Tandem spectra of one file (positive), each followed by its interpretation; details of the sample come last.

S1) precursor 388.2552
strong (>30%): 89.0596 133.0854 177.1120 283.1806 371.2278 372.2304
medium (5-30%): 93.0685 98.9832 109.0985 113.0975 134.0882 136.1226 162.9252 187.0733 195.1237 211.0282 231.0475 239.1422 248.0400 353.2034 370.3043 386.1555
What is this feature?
Peaks explained: 371.2278 C16H35O9+, 177.1120 C8H17O4+, 113.0975 C7H13O+, 89.0596 C4H9O2+. Ion formula probably C16H38NO9+. Observed at 1.4 min.

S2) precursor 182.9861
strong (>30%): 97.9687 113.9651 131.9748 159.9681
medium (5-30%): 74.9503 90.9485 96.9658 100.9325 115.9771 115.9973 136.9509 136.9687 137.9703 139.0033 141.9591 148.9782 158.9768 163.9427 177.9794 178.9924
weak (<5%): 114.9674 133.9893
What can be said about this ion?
Likely inorganic or metal-containing ion. Estimated probability 0.80. Observed at 1.5 min.

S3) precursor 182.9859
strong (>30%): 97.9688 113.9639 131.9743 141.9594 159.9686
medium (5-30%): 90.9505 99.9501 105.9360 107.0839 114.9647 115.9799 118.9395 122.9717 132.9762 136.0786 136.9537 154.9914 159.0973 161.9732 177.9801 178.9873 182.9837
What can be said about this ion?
Likely inorganic or metal-containing ion. Estimated probability 0.80. Observed at 1.4 min.

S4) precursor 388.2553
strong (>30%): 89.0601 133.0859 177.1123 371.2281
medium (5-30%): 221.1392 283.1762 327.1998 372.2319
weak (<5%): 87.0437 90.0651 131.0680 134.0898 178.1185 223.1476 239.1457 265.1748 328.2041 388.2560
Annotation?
Peaks explained: 371.2281 C16H35O9+, 177.1123 C8H17O4+, 133.0859 C6H13O3+, 89.0601 C4H9O2+. [M+NH4]+ of C16H34O9, probably Octaethylene glycol, OCCOCCOCCOCCOCCOCCOCCOCCO. Likely class: Organooxygen compounds. Estimated probability 0.90. Observed at 1.7 min.
Possible structures for C16H34O9 [M+NH4]+ (probability): 0.90 Octaethylene glycol, OCCOCCOCCOCCOCCOCCOCCOCCO; 0.10 none of these

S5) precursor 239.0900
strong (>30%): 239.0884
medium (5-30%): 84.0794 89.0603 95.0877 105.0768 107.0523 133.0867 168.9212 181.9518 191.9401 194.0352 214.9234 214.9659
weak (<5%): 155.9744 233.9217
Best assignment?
Fragments with one fitting formula: 133.0867 C6H13O3+, 89.0603 C4H9O2+. Observed at 1.9 min.

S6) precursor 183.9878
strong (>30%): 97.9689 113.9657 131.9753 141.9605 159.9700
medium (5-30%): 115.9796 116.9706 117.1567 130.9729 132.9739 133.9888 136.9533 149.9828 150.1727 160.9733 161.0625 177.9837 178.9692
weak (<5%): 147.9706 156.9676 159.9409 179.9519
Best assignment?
Likely inorganic or metal-containing ion. Estimated probability 0.80. Observed at 1.4 min.

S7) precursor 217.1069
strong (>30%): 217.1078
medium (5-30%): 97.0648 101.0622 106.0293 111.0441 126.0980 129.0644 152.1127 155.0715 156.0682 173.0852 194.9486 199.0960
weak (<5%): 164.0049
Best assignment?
Ion formula probably C10H17O5+. This spectrum alone may not be enough to confirm it. Observed at 1.6 min.

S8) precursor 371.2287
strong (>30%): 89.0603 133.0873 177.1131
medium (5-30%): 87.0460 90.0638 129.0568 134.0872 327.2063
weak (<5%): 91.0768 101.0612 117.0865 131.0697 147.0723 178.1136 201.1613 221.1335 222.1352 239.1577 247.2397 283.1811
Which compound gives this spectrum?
Ion formula probably C16H35O9+. A better scan would help confirm this. Estimated probability 0.76. Observed at 1.6 min.

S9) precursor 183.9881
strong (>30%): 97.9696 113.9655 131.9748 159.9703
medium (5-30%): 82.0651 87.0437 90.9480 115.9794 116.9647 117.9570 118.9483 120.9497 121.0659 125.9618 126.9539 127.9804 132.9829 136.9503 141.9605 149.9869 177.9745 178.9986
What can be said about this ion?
Likely inorganic or metal-containing ion. Estimated probability 0.80. Observed at 1.5 min.

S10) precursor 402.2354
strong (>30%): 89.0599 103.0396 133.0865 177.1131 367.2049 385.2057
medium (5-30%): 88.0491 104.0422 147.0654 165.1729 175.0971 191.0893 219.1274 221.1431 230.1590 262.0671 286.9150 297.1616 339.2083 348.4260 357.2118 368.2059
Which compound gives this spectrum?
Main product ions: 297.1616 C18H21N2O2+, 175.0971 C8H15O4+, 147.0654 C6H11O4+, 103.0396 C4H7O3+. Ion formula probably C20H33N3NaO4+. Estimated probability 0.59. Observed at 1.8 min.

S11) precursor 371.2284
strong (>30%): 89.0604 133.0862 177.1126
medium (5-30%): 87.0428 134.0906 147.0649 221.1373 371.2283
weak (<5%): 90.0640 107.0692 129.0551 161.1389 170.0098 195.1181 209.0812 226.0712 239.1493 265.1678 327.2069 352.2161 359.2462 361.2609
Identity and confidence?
Main product ions: 177.1126 C8H17O4+, 133.0862 C6H13O3+, 89.0604 C4H9O2+. [M+H]+ of C16H34O9, probably Octaethylene glycol, OCCOCCOCCOCCOCCOCCOCCOCCO. Estimated probability 0.89. Observed at 1.6 min.
Possible structures for C16H34O9 [M+H]+ (probability): 0.89 Octaethylene glycol, OCCOCCOCCOCCOCCOCCOCCOCCO; 0.11 none of these

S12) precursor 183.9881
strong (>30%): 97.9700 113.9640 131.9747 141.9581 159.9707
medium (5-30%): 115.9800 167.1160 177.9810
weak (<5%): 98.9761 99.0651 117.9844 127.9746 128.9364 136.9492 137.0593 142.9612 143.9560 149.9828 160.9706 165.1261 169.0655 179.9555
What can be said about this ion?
Likely inorganic or metal-containing ion. Estimated probability 0.80. Observed at 1.4 min.

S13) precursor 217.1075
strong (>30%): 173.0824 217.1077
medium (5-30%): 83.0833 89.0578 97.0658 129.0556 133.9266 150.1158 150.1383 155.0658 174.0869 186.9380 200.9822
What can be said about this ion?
Fragments with one fitting formula: 129.0556 C6H9O3+, 97.0658 C6H9O+. Observed at 1.5 min.

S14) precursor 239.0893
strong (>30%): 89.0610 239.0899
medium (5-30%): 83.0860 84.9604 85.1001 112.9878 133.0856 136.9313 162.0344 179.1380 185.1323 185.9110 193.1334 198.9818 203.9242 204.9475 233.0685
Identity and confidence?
Fragments with one fitting formula: 89.0610 C4H9O2+, 83.0860 C6H11+. Observed at 1.9 min.

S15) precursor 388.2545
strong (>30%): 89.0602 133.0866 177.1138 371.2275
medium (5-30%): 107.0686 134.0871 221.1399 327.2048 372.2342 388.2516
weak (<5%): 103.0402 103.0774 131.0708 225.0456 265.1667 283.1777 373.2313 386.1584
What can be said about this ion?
Fragments: 371.2275 C16H35O9+, 133.0866 C6H13O3+. [M+NH4]+ of C16H34O9, probably Octaethylene glycol, OCCOCCOCCOCCOCCOCCOCCOCCO. Estimated probability 0.89. Observed at 1.7 min.
Possible structures for C16H34O9 [M+NH4]+ (probability): 0.89 Octaethylene glycol, OCCOCCOCCOCCOCCOCCOCCOCCO; 0.11 none of these

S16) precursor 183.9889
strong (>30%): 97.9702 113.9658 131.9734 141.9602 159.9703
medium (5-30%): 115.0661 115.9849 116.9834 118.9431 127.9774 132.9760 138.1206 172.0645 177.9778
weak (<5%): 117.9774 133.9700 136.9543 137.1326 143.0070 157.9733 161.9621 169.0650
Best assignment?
Likely inorganic or metal-containing ion. Estimated probability 0.80. Observed at 1.5 min.

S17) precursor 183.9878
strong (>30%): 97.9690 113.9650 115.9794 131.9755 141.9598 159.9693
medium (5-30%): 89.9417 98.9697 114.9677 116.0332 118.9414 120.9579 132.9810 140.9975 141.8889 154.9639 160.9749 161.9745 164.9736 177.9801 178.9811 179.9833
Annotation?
Likely inorganic or metal-containing ion. Estimated probability 0.80. Observed at 1.5 min.

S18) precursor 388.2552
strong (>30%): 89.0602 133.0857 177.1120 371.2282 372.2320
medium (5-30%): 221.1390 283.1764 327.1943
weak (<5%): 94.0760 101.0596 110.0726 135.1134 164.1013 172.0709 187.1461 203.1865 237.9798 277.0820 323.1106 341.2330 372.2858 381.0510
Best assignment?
[M+NH4]+ of C16H34O9, probably Octaethylene glycol, OCCOCCOCCOCCOCCOCCOCCOCCO. Likely class: Organooxygen compounds. Estimated probability 0.88. Observed at 1.6 min.
Possible structures for C16H34O9 [M+NH4]+ (probability): 0.88 Octaethylene glycol, OCCOCCOCCOCCOCCOCCOCCOCCO; 0.12 none of these

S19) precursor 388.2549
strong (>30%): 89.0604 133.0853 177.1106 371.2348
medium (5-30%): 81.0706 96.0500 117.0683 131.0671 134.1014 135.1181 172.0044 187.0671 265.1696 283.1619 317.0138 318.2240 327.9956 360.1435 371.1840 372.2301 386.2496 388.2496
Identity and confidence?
Main product ions: 135.1181 C10H15+, 89.0604 C4H9O2+, 81.0706 C6H9+. Ion formula probably C16H38NO9+. Observed at 1.4 min.

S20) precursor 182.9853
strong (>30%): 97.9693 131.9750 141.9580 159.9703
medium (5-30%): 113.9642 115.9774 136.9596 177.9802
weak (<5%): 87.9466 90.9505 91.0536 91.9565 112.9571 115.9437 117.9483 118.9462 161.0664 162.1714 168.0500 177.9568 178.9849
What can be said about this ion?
Likely inorganic or metal-containing ion. Estimated probability 0.80. Observed at 1.5 min.

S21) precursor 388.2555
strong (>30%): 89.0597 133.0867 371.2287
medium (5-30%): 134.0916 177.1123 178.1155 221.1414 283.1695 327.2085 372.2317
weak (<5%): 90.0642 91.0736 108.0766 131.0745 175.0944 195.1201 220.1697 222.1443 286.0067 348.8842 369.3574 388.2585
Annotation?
[M+NH4]+ of C16H34O9, probably Octaethylene glycol, OCCOCCOCCOCCOCCOCCOCCOCCO. A better scan would help confirm this. Estimated probability 0.76. Observed at 1.6 min.
Possible structures for C16H34O9 [M+NH4]+ (probability): 0.76 Octaethylene glycol, OCCOCCOCCOCCOCCOCCOCCOCCO; 0.24 none of these

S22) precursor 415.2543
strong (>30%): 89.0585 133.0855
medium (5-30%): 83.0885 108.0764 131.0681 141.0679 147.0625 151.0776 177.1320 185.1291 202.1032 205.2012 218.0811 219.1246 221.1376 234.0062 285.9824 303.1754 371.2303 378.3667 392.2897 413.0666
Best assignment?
Peaks explained: 371.2303 C16H35O9+, 133.0855 C6H13O3+. [M+H]+ of C18H38O10, probably Nonaethylene glycol, OCCOCCOCCOCCOCCOCCOCCOCCOCCO. Some main peaks are unassigned, so the spectrum may be mixed. Observed at 2.0 min.

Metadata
Species: Homo sapiens
Instrument: maXis
Method: maXis QTOF LC-MS
Dataset: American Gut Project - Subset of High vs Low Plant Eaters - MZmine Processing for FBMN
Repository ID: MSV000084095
